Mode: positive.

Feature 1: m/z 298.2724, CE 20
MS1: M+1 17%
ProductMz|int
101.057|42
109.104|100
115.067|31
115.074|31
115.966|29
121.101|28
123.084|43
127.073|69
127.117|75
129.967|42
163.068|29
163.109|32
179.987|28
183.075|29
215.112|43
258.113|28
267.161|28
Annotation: Best ion formula, uncertain: C18H36NO2+. Much of the strong signal is not assigned to this ion. Retention time: 2.8 min.

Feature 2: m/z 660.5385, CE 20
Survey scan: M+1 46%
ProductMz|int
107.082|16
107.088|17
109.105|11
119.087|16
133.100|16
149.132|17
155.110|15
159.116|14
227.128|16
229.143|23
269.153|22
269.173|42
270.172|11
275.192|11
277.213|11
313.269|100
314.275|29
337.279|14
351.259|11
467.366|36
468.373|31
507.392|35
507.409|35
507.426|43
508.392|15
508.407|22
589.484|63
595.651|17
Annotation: Low-mass fragments fit 149.132 C11H17+. Retention time: 3.1 min.

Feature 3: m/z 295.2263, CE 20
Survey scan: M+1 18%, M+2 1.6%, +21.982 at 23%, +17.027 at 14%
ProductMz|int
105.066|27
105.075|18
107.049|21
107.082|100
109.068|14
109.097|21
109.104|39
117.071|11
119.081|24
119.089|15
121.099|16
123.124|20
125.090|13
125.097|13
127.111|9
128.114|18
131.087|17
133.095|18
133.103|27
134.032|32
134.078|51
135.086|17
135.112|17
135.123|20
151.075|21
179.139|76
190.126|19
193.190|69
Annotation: Best ion formula, uncertain: C18H31O3+. Much of the strong signal is not assigned to this ion. Retention time: 1.5 min.

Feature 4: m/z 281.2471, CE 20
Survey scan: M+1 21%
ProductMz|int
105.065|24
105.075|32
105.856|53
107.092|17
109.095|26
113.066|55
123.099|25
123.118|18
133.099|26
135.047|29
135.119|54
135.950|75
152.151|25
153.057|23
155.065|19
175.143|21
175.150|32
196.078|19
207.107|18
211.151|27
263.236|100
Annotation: Best ion formula, uncertain: C18H33O2+. Much of the strong signal is not assigned to this ion. Retention time: 2.1 min.

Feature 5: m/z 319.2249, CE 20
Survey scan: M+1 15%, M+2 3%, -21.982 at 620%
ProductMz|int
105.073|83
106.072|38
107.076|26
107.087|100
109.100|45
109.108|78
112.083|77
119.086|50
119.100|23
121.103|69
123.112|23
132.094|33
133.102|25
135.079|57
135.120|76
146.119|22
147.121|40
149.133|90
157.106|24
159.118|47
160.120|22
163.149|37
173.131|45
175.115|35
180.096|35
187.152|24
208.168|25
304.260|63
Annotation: Peaks explained: 149.133 C11H17+, 119.086 C9H11+. Composition C20H31O3+; not identified further. Much of the strong signal is not assigned to this ion. Retention time: 1.8 min.

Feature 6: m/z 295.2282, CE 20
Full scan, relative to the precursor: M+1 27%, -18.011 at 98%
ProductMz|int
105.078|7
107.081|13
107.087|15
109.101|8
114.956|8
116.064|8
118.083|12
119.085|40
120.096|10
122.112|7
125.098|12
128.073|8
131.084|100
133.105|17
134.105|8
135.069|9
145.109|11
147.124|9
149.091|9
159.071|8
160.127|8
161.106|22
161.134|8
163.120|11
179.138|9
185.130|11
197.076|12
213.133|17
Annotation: Low-mass fragments fit 147.124 C5H15N4O+, 119.085 C9H11+, 109.101 C8H13+. Retention time: 0.8 min.

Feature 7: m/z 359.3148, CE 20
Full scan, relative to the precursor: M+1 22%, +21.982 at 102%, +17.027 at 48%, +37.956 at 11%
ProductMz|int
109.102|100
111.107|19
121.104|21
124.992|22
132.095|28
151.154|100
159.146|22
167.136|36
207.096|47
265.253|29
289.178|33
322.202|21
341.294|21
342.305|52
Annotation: Fragment formulas: 265.253 C18H33O+, 109.102 C8H13+. Best ion formula, uncertain: C21H43O4+. Much of the strong signal is not assigned to this ion. Retention time: 3.1 min.

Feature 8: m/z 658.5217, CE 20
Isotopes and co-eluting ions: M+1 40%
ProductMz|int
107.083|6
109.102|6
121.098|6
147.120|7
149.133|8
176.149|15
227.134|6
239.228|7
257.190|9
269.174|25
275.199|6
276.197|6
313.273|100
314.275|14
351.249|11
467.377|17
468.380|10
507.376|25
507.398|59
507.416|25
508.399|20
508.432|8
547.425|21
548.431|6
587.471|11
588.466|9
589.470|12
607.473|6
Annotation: Fragments: 313.273 C19H37O3+, 269.174 C15H25O4+. Best ion formula, uncertain: C37H72NO8+. Confidence 0.70. Retention time: 3.1 min.

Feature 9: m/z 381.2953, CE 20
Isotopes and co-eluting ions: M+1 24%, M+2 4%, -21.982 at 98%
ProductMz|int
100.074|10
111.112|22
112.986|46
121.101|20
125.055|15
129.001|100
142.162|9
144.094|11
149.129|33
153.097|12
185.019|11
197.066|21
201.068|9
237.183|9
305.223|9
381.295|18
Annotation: Best ion formula, uncertain: C21H42NaO4+. Another ion of the same compound would help confirm this. Much of the strong signal is not assigned to this ion. Retention time: 3.1 min.

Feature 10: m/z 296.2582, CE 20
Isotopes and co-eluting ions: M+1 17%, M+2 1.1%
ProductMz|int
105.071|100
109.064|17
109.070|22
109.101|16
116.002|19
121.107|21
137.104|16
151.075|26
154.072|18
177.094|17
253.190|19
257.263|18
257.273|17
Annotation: Fragment formulas: 151.075 C9H11O2+, 109.101 C8H13+, 105.071 C8H9+. Best ion formula, uncertain: C18H34NO2+. Much of the strong signal is not assigned to this ion. Retention time: 2.5 min.

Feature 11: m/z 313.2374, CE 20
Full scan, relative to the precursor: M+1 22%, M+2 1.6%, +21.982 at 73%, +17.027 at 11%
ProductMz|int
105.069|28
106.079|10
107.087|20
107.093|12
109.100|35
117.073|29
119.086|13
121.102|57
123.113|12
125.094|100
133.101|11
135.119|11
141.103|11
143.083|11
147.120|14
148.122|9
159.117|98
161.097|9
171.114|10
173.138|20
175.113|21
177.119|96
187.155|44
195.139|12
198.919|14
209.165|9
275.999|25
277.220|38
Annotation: Best ion formula, uncertain: C18H33O4+. The call may need more than this one scan. Much of the strong signal is not assigned to this ion. Retention time: 0.8 min.

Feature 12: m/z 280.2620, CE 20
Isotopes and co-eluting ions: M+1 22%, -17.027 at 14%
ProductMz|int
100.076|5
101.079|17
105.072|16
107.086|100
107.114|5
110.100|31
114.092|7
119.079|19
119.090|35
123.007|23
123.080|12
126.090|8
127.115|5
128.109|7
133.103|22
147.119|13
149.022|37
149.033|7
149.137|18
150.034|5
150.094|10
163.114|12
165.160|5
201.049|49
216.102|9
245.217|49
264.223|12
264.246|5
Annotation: Fragments: 123.080 C8H11O+, 114.092 C6H12NO+, 107.086 C8H11+, 100.076 C5H10NO+. Best ion formula, uncertain: C18H34NO+. Much of the strong signal is not assigned to this ion. Retention time: 2.2 min.

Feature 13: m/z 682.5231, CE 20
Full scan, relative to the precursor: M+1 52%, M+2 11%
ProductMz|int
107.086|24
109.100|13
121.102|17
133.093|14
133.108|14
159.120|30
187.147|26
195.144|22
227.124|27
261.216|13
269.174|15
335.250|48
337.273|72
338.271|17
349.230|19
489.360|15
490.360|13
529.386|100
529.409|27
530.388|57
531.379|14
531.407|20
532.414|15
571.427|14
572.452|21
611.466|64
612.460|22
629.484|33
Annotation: Low-mass fragments fit 107.086 C8H11+. Retention time: 2.8 min.

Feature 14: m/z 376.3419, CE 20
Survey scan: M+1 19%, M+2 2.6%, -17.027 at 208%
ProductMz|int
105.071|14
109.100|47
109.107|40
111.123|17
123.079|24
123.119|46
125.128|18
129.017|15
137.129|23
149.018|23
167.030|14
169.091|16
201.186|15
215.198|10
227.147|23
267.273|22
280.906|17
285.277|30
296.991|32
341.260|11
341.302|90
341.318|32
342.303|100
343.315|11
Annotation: Best ion formula, uncertain: C21H46NO4+. Another ion of the same compound would help confirm this. Much of the strong signal is not assigned to this ion. Retention time: 3.1 min.

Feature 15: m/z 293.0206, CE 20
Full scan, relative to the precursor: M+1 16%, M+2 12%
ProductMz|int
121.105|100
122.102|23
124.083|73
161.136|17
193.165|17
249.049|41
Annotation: Best ion formula, uncertain: C15H10KO4+. Another ion of the same compound would help confirm this. Much of the strong signal is not assigned to this ion. Retention time: 0.3 min.

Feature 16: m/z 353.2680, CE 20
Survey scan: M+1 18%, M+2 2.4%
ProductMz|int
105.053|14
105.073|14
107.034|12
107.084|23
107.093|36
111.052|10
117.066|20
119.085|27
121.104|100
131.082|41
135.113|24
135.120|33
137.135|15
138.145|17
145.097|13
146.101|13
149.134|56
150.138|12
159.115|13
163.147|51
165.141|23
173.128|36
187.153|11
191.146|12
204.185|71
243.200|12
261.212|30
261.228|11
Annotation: Best ion formula, uncertain: C21H37O4+. This scan alone may not settle the call. Much of the strong signal is not assigned to this ion. Retention time: 1.1 min.

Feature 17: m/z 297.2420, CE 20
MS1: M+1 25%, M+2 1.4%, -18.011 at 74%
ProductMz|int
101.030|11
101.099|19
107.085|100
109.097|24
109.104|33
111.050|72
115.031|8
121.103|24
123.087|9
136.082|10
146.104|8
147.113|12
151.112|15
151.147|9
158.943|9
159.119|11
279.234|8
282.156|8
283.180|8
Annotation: Best ion formula, uncertain: C18H33O3+. Much of the strong signal is not assigned to this ion. Retention time: 1.0 min.

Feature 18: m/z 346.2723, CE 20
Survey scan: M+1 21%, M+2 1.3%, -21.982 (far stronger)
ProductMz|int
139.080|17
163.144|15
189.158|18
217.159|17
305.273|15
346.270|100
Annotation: Best ion formula, uncertain: C20H37NNaO2+. Another ion of the same compound would help confirm this. Retention time: 2.1 min.

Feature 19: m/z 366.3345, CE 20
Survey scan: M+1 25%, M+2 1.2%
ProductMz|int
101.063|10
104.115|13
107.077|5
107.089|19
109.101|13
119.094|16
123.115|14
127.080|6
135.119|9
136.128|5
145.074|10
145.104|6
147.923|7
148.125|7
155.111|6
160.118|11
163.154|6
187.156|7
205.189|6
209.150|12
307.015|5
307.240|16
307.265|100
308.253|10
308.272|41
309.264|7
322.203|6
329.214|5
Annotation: Formula candidates: C23H44NO2+, score 0.42. Low-mass fragments fit 109.101 C8H13+. Retention time: 1.6 min.

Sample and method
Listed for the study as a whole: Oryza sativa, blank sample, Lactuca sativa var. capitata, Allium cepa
Acquired on: Waters Xevo G2 Q-Tof
Sample metadata: organism: Glycine max; tissue: seed
Study: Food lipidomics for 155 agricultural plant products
